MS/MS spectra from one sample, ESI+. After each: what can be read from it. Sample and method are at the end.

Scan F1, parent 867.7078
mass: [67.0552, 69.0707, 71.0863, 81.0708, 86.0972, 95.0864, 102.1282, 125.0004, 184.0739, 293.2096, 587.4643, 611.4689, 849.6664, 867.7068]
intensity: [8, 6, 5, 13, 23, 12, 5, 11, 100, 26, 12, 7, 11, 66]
By mass alone: 102.1282 C6H16N+, 95.0864 C7H11+, 86.0972 C5H12N+, 81.0708 C6H9+, 71.0863 C5H11+, 69.0707 C5H9+, 67.0552 C5H7+. Eluted at 15.0 min.

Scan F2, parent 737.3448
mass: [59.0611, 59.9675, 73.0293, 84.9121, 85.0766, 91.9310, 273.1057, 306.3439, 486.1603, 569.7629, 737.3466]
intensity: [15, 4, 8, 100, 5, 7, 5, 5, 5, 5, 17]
By mass alone: 73.0293 C3H5O2+, 59.0611 C2H7N2+. Eluted at 9.2 min.

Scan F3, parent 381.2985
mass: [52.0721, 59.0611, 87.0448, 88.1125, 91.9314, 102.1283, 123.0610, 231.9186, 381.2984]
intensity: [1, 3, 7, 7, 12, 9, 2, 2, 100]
By mass alone: 102.1283 C6H16N+, 88.1125 C5H14N+, 87.0448 C4H7O2+, 59.0611 C2H7N2+. Eluted at 7.9 min.

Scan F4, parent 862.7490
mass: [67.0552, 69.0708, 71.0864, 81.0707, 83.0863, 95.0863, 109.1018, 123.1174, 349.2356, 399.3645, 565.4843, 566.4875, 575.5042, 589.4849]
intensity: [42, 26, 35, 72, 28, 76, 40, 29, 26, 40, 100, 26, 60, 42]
Ion formula probably C53H100NO7+. Eluted at 15.0 min.
Assigned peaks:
- 589.4849 C37H65O5+
- 575.5042 C37H67O4+
- 565.4843 C35H65O5+
- 399.3645 C28H47O+
- 123.1174 C9H15+
- 109.1018 C8H13+
- 95.0863 C7H11+
- 83.0863 C6H11+
- 81.0707 C6H9+
- 71.0864 C5H11+
- 69.0708 C5H9+
- 67.0552 C5H7+

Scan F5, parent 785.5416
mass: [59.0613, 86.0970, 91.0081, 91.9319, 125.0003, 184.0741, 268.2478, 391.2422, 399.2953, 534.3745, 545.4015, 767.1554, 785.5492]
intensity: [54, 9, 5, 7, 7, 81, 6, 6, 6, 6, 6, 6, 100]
Likely formula C42H74NO9P ([M+NH4]+, ion C42H78N2O9P+). Eluted at 6.8 min.
Assigned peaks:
- 785.5492 precursor
- 534.3745 C31H53NO4P+
- 184.0741 C5H15NO4P+
- 86.0970 C5H12N+
- 59.0613 C2H7N2+

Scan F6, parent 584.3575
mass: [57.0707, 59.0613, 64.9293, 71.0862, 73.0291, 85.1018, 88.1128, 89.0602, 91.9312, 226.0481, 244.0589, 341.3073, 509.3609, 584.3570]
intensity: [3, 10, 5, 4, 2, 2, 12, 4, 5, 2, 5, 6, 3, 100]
By mass alone: 89.0602 C4H9O2+, 88.1128 C5H14N+, 85.1018 C6H13+, 73.0291 C3H5O2+, 71.0862 C5H11+, 59.0613 C2H7N2+, 57.0707 C4H9+. Eluted at 6.6 min.

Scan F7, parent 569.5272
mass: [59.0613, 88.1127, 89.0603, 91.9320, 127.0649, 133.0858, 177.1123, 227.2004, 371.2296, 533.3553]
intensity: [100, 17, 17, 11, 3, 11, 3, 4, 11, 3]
By mass alone: 89.0603 C4H9O2+, 88.1127 C5H14N+, 59.0613 C2H7N2+. Eluted at 8.6 min.

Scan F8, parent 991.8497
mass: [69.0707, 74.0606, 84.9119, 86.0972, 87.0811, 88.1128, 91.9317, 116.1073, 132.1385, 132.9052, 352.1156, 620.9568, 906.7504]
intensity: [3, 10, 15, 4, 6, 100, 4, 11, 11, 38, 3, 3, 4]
By mass alone: 132.1385 C7H18NO+, 88.1128 C5H14N+, 74.0606 C3H8NO+. Eluted at 16.5 min.

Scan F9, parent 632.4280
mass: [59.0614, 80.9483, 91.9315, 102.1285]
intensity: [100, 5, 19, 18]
By mass alone: 102.1285 C6H16N+, 59.0614 C2H7N2+. Eluted at 6.6 min.

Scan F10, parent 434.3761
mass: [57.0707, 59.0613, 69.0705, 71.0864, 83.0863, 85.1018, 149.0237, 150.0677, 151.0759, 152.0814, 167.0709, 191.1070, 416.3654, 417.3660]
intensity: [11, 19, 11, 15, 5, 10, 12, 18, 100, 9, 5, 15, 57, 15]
Tentative formulas, best first: C26H48N3O2+ 0.72. If right, neutral C26H47N3O2, [M+H]+. Under C26H48N3O2+: peaks explained: 416.3654 C26H46N3O+, 191.1070 C12H15O2+, 151.0759 C9H11O2+, 150.0677 C7H8N3O+, 85.1018 C6H13+, 83.0863 C6H11+, 71.0864 C5H11+, 69.0705 C5H9+, 59.0613 C2H7N2+, 57.0707 C4H9+. Precursor loses H2O to 416.3654. Eluted at 8.8 min.

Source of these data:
Organism: Homo sapiens
Acquired on: Q-Exactive
Preparation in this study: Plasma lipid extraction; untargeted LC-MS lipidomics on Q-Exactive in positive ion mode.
Clinical group: normal control
Material: plasma
Method: positive mode LC-MS, Q-Exactive
Data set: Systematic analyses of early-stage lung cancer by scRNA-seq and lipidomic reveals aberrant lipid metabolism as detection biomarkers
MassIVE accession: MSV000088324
